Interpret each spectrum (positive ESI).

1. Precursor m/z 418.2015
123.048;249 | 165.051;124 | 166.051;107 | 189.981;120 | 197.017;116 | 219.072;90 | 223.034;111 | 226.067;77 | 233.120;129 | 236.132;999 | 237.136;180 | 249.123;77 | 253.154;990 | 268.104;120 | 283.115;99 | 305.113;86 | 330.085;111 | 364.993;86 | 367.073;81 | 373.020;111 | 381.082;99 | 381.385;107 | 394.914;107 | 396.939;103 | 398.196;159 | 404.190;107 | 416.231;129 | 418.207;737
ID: Neutral losses: HF to 398.196. No formula scored well. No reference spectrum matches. tR 2.5 min.

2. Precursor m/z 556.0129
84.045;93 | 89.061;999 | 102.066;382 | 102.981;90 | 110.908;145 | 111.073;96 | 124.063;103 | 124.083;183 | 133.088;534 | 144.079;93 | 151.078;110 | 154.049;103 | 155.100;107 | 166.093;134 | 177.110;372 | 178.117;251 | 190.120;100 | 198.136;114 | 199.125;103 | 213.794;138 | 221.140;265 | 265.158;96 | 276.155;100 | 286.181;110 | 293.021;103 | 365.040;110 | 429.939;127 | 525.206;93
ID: Fragments with one fitting formula: 89.061 C4H9O2+, 84.045 C4H6NO+. No formula scored well. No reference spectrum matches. tR 3.8 min.

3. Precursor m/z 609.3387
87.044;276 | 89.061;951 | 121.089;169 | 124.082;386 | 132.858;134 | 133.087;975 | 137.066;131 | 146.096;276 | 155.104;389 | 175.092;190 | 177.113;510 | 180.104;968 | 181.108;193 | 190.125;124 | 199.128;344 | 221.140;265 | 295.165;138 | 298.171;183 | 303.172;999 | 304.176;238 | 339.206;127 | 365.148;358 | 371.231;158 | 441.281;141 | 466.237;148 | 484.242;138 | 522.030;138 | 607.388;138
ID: Fragments with one fitting formula: 146.096 C10H12N+, 87.044 C4H7O2+. No formula scored well. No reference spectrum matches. tR 3.8 min.

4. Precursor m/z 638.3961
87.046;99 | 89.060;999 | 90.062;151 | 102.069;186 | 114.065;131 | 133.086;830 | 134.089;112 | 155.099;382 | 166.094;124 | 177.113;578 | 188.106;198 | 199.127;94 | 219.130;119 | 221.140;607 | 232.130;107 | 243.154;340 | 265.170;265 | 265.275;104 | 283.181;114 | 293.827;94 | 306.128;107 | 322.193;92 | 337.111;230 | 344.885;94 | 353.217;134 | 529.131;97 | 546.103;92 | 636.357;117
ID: Fragments with one fitting formula: 114.065 C4H8N3O+, 89.060 C4H9O2+. No formula scored well. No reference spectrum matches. tR 3.9 min.

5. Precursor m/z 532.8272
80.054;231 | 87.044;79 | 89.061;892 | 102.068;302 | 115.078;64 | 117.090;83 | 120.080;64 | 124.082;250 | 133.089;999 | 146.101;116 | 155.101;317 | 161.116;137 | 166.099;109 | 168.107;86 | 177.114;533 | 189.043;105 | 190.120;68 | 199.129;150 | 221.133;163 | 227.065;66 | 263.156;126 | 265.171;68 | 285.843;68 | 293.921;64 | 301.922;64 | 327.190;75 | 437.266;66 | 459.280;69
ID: Fragments with one fitting formula: 120.080 C8H10N+, 87.044 C4H7O2+. No formula scored well. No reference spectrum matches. tR 4.0 min.

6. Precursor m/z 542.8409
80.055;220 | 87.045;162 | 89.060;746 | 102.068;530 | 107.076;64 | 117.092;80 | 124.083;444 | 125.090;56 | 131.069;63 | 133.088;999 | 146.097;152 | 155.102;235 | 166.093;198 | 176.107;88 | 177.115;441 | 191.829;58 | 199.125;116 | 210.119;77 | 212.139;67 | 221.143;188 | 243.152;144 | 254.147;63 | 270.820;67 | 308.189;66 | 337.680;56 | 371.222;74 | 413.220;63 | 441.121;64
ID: Fragments with one fitting formula: 146.097 C10H12N+, 117.092 C6H13O2+, 89.060 C4H9O2+, 87.045 C4H7O2+. No formula scored well. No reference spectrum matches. tR 4.0 min.

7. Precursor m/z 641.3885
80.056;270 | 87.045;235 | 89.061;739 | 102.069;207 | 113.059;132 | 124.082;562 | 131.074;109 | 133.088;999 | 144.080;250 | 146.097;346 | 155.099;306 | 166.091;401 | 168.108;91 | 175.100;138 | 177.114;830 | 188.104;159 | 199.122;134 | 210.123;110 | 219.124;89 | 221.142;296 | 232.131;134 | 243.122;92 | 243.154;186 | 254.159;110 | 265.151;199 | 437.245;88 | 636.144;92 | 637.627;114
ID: Fragments with one fitting formula: 146.097 C10H12N+, 87.045 C4H7O2+. No formula scored well. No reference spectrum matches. tR 4.1 min.

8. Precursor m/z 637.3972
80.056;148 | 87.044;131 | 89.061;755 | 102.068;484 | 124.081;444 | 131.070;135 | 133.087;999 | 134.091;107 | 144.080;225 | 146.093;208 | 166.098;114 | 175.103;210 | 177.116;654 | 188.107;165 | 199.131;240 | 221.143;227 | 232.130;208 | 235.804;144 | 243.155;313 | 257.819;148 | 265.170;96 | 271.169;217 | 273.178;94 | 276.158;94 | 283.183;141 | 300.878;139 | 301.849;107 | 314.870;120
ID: Fragments with one fitting formula: 89.061 C4H9O2+, 87.044 C4H7O2+. No formula scored well. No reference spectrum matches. tR 4.1 min.

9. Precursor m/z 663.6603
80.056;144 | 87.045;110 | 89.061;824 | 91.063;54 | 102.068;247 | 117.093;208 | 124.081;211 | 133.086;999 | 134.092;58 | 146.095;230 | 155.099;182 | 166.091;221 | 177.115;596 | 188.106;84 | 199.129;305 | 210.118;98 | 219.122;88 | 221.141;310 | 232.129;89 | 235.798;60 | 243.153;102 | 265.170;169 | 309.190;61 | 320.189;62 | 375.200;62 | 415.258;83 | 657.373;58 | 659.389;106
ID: Fragments with one fitting formula: 89.061 C4H9O2+, 87.045 C4H7O2+. No formula scored well. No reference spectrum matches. tR 4.1 min.

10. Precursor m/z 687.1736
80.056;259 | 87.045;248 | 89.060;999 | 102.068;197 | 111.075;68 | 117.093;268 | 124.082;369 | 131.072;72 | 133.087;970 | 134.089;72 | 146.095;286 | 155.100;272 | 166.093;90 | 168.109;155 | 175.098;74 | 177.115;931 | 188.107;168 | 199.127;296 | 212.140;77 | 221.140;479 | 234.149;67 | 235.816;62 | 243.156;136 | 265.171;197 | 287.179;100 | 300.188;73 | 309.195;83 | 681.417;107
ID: Fragments with one fitting formula: 89.060 C4H9O2+, 87.045 C4H7O2+. No formula scored well. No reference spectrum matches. tR 4.1 min.

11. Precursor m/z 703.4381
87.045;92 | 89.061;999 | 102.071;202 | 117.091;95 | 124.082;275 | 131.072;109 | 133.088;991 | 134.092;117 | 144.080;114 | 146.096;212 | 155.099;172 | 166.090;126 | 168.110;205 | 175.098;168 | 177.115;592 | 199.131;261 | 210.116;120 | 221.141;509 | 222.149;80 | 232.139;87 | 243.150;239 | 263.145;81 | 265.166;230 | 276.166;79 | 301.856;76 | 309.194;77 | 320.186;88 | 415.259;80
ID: Fragments with one fitting formula: 146.096 C10H12N+, 87.045 C4H7O2+. No formula scored well. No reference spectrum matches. tR 4.1 min.

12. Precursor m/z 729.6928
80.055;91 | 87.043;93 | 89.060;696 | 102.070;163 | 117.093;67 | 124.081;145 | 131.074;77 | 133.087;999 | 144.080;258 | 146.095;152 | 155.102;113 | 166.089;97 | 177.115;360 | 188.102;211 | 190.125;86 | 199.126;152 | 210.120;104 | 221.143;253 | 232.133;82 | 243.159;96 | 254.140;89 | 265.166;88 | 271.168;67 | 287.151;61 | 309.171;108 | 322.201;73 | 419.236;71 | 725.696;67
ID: Fragments with one fitting formula: 89.060 C4H9O2+, 87.043 C4H7O2+. No formula scored well. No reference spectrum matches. tR 4.2 min.

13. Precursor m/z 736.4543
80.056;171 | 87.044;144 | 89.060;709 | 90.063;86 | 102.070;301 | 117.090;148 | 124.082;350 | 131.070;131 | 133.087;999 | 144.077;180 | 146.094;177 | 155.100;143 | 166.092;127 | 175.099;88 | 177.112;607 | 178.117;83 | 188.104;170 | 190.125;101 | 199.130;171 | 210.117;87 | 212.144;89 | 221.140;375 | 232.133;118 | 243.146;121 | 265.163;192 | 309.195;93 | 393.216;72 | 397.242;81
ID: Fragments with one fitting formula: 89.060 C4H9O2+, 87.044 C4H7O2+. No formula scored well. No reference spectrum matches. tR 4.2 min.

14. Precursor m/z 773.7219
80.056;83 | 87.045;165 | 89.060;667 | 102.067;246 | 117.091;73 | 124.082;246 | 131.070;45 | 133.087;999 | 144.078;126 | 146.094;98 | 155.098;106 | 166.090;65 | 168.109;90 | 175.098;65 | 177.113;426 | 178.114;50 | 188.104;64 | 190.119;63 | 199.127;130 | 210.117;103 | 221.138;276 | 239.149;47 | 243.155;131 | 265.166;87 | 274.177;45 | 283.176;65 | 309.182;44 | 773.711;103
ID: Fragments with one fitting formula: 89.060 C4H9O2+, 87.045 C4H7O2+. No formula scored well. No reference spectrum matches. tR 4.2 min.

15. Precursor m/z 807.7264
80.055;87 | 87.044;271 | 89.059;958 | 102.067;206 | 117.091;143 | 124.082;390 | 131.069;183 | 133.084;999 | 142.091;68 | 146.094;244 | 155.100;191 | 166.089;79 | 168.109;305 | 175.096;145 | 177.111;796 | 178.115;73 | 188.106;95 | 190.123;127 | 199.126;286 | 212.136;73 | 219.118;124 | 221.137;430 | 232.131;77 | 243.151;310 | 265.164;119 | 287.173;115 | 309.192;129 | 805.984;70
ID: Fragments with one fitting formula: 89.059 C4H9O2+, 87.044 C4H7O2+. No formula scored well. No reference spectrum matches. tR 4.2 min.

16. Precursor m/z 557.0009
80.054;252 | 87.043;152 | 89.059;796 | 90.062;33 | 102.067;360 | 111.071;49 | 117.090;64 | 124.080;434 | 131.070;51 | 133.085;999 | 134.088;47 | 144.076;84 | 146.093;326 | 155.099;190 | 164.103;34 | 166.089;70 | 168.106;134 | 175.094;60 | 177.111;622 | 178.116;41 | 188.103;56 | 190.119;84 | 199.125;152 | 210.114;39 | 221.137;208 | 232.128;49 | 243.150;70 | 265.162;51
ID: Fragments with one fitting formula: 89.059 C4H9O2+, 87.043 C4H7O2+. No formula scored well. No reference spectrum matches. tR 4.3 min.

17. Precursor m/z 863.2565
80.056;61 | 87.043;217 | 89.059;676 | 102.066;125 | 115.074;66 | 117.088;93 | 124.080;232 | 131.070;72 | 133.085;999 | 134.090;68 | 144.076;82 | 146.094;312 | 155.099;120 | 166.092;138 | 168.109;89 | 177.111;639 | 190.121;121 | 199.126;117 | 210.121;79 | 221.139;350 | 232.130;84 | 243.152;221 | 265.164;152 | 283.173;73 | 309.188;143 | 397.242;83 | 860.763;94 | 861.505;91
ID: Fragments with one fitting formula: 144.076 C5H10N3O2+, 89.059 C4H9O2+, 87.043 C4H7O2+. No formula scored well. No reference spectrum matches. tR 4.3 min.

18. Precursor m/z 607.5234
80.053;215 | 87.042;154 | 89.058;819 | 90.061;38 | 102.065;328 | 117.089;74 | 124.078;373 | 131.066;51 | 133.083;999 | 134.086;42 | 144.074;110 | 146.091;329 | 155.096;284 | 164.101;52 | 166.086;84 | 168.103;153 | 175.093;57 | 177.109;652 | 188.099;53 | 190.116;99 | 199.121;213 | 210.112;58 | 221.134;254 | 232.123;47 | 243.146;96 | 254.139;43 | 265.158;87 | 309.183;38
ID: Fragments with one fitting formula: 168.103 C9H14NO2+, 102.065 C3H8N3O+. No formula scored well. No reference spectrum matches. tR 4.3 min.

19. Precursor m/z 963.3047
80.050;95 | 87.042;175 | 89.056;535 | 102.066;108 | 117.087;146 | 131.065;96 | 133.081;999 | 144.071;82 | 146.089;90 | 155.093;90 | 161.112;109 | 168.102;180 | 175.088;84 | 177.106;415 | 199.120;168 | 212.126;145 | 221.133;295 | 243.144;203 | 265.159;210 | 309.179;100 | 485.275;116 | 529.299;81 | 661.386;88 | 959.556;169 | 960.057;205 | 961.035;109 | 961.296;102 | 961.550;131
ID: Fragments with one fitting formula: 102.066 C3H8N3O+, 80.050 C5H6N+. No formula scored well. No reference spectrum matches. tR 4.3 min.

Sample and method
Species: Homo sapiens
MS platform: impact
Method: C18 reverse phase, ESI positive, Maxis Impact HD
Clinical group: healthy
Material: feces
Extract: ethanol-water (9:1)
Time: day 18
Title: Malawi Legume Study
